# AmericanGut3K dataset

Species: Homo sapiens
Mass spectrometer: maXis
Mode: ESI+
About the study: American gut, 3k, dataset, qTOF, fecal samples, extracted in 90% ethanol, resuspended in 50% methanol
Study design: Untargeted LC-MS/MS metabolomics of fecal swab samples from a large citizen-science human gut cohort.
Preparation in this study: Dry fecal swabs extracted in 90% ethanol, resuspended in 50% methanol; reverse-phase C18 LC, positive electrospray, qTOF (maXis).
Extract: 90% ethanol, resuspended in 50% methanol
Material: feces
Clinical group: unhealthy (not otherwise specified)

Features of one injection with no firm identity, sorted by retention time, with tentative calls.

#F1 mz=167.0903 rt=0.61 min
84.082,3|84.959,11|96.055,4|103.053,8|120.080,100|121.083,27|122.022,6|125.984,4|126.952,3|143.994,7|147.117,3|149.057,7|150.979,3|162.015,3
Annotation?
Likely Phenylalanine, NC(Cc1ccccc1)C(=O)O (C9H11NO2, [M+H]+). The selected precursor is its M+1 isotope peak.

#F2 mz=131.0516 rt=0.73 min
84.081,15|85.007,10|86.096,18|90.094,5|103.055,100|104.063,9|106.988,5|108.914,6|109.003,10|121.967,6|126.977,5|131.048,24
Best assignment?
Low-mass fragments fit 103.055 C8H7+, 84.081 C5H10N+.

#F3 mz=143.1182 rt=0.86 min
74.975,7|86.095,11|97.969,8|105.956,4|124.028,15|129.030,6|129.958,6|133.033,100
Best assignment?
Ion formula probably C7H15N2O+. Much of the strong signal is not assigned to this ion.
